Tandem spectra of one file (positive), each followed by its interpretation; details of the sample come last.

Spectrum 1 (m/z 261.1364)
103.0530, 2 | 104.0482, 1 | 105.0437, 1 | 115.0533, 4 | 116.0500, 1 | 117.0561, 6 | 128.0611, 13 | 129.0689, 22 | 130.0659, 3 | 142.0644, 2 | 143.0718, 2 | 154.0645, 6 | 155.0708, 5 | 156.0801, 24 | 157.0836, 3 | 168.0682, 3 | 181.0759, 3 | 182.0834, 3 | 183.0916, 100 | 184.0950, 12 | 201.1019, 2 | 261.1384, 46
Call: Composition C18H17N2+; not identified further. RT 9.3 min.

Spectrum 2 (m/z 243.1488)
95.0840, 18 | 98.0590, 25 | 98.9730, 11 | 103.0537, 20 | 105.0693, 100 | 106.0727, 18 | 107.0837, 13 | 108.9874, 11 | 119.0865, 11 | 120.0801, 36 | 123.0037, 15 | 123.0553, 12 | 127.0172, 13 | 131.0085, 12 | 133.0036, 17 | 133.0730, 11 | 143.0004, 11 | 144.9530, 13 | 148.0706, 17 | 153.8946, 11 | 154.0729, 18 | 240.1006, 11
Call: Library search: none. Formula candidates: C15H19N2O+, score 0.28. Fragments with one fitting formula: 120.0801 C8H10N+, 107.0837 C8H11+, 105.0693 C8H9+, 103.0537 C8H7+, 95.0840 C7H11+. RT 9.3 min.

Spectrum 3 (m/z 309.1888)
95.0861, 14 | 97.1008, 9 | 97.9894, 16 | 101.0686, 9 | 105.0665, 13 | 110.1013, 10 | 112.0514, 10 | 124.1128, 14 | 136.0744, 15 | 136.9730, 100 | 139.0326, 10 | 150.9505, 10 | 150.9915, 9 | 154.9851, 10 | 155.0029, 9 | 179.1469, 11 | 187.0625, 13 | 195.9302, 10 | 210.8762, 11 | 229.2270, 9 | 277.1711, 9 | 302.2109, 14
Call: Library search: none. No confident formula. Fragments with one fitting formula: 97.1008 C7H13+. RT 9.4 min.

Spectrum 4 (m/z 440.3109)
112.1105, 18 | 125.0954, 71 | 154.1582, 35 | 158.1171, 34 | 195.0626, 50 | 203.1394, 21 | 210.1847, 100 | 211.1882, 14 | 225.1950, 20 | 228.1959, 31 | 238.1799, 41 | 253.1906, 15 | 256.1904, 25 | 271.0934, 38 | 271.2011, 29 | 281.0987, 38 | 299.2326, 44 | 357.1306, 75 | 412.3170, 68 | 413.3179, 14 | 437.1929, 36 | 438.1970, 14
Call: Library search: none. No confident formula. Fragments with one fitting formula: 154.1582 C10H20N+, 125.0954 C8H13O+, 112.1105 C7H14N+. RT 9.4 min.

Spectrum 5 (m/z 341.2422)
95.0849, 10 (C7H11+) | 97.0990, 6 | 98.0219, 12 (C4H4NO2+) | 105.0687, 8 (C8H9+) | 107.0842, 15 (C8H11+) | 109.1008, 16 (C8H13+) | 116.0327, 20 (C4H6NO3+) | 121.1001, 17 (C9H13+) | 132.0815, 6 | 133.0602, 100 (C4H9N2O3+) | 135.1174, 9 | 149.1362, 6 | 159.0913, 5 | 160.0766, 35 | 161.0788, 6 | 177.1020, 15 | 191.1802, 7 | 203.0798, 6 | 209.1890, 13 (C14H25O+) | 261.1401, 5 | 282.2771, 18 | 324.2150, 5 (C18H30NO4+ loss of NH3)
Call: A weak lead: FA 14:1 amide of asparagine, C18H32N2O4, [M+H]+. RT 9.4 min.

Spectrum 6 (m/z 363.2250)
95.0838, 6 (C7H11+) | 100.1107, 16 (C6H14N+) | 105.0684, 24 (C8H9+) | 122.1030, 6 | 129.1012, 7 | 139.0202, 7 | 141.0202, 6 | 144.0798, 62 | 145.0821, 10 | 148.0752, 8 (C9H10NO+) | 149.1096, 5 | 152.1060, 5 (C9H14NO+) | 155.0424, 37 | 155.0690, 7 (C8H11O3+) | 187.0087, 7 | 195.0634, 55 (C10H11O4+) | 215.0293, 6 | 242.1781, 6 | 279.8657, 9 | 281.1003, 100 | 346.2774, 8 | 363.2255, 11 (C18H32N2NaO4+ precursor)
Call: Composition C18H32N2NaO4+; not identified further. Class: Carboxylic acids and derivatives. This ion alone may not settle the call. RT 9.4 min.

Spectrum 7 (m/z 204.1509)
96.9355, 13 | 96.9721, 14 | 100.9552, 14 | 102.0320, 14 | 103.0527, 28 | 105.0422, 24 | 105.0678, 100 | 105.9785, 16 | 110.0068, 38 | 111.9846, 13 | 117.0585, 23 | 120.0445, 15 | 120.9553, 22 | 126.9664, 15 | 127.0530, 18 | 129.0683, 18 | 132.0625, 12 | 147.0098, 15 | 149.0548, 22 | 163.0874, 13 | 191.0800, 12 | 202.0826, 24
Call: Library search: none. No confident formula. RT 9.5 min.

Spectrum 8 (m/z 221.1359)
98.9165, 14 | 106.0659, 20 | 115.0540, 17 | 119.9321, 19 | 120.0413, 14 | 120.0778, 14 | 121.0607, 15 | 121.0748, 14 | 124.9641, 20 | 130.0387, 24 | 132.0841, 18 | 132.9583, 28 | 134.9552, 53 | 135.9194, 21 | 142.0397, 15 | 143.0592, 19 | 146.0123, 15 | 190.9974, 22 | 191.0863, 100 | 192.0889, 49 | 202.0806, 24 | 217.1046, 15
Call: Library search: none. No confident formula. RT 9.5 min.

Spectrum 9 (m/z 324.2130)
95.0842, 2 | 97.0997, 3 | 98.0193, 3 | 103.0529, 5 (C8H7+) | 105.0431, 1 | 105.0687, 100 (C8H9+) | 106.0719, 16 | 113.9846, 4 | 121.1003, 4 | 122.0952, 26 (C8H12N+) | 123.0987, 4 | 148.0753, 4 (C9H10NO+) | 150.0075, 2 | 155.9981, 2 | 163.1486, 2 | 204.1380, 2 | 218.1522, 2 | 302.2472, 22 | 303.2502, 11 | 304.2547, 2 | 306.2021, 1 | 324.2146, 29 (C16H31NNaO4+ precursor)
Call: Tentative composition C16H31NNaO4+. This ion alone may not settle the call. RT 9.6 min.

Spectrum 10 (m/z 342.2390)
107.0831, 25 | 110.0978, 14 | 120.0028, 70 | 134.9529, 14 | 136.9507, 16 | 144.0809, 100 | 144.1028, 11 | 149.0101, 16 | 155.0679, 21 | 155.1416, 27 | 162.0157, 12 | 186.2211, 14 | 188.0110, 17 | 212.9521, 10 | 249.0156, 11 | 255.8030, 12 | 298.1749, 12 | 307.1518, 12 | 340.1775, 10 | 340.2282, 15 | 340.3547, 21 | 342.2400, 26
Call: Composition C20H33NNaO2+; not identified further. This ion alone may not settle the call. RT 9.7 min.

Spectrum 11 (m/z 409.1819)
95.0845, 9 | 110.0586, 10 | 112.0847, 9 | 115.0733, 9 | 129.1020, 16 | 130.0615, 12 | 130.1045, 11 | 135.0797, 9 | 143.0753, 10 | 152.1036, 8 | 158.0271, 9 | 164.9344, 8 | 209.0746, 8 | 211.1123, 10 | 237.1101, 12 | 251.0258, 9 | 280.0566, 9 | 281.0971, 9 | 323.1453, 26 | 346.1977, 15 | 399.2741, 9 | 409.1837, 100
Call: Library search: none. No confident formula. Fragments with one fitting formula: 135.0797 C9H11O+, 95.0845 C7H11+. RT 9.7 min.

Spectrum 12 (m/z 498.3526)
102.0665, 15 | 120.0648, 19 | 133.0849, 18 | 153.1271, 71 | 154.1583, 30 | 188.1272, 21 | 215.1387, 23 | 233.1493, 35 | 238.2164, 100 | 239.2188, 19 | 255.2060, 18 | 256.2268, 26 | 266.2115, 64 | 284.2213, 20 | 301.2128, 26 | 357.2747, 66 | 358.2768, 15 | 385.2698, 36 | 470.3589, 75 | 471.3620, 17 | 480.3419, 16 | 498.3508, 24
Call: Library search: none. No confident formula. Neutral losses: H2O to 480.3419. Fragments with one fitting formula: 154.1583 C10H20N+, 133.0849 C6H13O3+, 120.0648 C4H10NO3+. RT 9.8 min.

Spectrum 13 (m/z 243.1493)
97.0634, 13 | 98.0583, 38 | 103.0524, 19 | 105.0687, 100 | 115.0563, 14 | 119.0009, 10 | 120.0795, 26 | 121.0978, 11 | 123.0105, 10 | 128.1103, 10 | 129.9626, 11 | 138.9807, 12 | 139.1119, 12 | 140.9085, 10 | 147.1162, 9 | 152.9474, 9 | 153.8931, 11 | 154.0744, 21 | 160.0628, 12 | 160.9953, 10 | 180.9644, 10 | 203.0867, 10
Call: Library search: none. No confident formula. Fragments with one fitting formula: 147.1162 C11H15+, 120.0795 C8H10N+, 105.0687 C8H9+. RT 9.8 min.

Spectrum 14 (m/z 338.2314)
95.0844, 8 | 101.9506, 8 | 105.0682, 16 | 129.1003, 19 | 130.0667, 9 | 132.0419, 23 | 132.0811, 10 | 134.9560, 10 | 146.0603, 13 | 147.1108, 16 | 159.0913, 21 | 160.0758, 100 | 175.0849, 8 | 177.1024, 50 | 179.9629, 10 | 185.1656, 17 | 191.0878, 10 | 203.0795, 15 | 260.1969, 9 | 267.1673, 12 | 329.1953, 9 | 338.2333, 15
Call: Tentative composition C19H32NO4+. RT 9.8 min.

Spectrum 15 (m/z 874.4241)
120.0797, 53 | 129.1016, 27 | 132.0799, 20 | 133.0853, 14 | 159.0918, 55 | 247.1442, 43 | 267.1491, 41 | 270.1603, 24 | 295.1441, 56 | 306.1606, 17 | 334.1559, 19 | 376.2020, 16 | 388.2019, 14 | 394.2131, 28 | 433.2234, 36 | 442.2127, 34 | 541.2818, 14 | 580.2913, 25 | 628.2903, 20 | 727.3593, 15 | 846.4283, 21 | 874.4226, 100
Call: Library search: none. No confident formula. Neutral losses: CO to 846.4283. Fragments with one fitting formula: 133.0853 C6H13O3+, 132.0799 C9H10N+, 120.0797 C8H10N+. RT 9.9 min.

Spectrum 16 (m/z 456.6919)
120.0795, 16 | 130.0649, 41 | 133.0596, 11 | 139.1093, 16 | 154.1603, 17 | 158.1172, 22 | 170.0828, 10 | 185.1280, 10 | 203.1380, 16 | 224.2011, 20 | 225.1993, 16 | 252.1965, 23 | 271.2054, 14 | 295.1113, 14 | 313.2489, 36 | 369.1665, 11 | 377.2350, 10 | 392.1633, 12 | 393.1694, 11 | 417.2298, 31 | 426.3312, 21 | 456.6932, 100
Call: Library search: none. No confident formula. Fragments with one fitting formula: 120.0795 C8H10N+. RT 9.9 min.

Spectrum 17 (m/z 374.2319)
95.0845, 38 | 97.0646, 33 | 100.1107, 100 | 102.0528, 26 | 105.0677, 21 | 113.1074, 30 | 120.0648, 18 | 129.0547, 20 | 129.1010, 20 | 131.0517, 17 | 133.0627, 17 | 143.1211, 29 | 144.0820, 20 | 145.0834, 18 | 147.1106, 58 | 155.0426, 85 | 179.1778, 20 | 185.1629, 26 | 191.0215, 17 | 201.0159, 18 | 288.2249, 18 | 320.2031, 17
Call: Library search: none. No confident formula. Fragments with one fitting formula: 120.0648 C4H10NO3+, 100.1107 C6H14N+, 97.0646 C6H9O+, 95.0845 C7H11+. RT 9.9 min.

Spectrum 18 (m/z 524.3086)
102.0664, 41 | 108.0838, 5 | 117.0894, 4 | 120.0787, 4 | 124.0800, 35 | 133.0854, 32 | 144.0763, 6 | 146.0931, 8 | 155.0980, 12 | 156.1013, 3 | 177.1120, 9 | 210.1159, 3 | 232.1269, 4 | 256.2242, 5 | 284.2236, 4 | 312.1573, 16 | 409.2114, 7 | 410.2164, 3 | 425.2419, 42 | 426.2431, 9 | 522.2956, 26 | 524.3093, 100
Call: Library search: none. No confident formula. Fragments with one fitting formula: 133.0854 C6H13O3+. RT 10.2 min.

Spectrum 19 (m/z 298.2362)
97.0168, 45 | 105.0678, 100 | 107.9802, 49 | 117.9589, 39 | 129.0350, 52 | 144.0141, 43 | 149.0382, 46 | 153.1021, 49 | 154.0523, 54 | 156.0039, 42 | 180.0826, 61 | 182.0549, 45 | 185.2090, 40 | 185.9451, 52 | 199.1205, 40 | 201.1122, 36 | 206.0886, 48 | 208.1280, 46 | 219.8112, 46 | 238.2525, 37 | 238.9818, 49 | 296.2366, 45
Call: Tentative composition C17H32NO3+. Much of the strong signal is not assigned to this ion. RT 10.2 min.

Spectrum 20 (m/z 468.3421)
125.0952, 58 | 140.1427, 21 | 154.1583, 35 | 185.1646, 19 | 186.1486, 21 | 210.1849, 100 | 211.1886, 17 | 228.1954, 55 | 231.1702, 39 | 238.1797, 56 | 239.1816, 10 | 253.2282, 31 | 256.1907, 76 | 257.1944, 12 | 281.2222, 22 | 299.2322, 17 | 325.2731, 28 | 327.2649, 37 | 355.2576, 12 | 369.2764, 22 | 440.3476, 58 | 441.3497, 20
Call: Tentative composition C25H46N3O5+. This ion alone may not settle the call. RT 10.2 min.

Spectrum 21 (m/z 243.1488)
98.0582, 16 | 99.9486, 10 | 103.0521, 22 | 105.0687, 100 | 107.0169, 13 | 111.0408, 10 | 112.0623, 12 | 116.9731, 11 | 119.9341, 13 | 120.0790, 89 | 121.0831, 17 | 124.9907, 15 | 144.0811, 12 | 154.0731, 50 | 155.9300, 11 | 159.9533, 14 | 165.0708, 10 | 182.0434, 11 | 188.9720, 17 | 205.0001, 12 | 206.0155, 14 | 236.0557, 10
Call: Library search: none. No confident formula. Fragments with one fitting formula: 120.0790 C8H10N+, 105.0687 C8H9+. RT 10.3 min.

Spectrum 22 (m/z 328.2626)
95.0852, 11 (C7H11+) | 97.0638, 6 (C6H9O+) | 97.1000, 9 (C7H13+) | 103.0538, 16 (C8H7+) | 105.0690, 100 (C8H9+) | 106.0715, 12 | 107.0821, 6 | 112.0078, 6 | 115.0729, 6 | 116.0610, 6 | 119.0843, 12 (C9H11+) | 120.0797, 7 (C8H10N+) | 121.1125, 6 | 122.0941, 17 | 133.1023, 9 | 137.1292, 8 | 148.0762, 11 | 154.9472, 8 | 158.0598, 9 | 172.9143, 6 | 190.1232, 7 | 268.1759, 6
Call: Tentative composition C22H34NO+. RT 10.3 min.

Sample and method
Species: Photorhabdus or Xenorhabdus
Acquired on: impact
Preparation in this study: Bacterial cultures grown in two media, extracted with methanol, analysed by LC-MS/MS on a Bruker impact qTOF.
Material: bacterial culture extract
Method: Bruker impact qTOF LC-MS/MS
Extract: methanol
Data set: PhotoXeno Thai screen
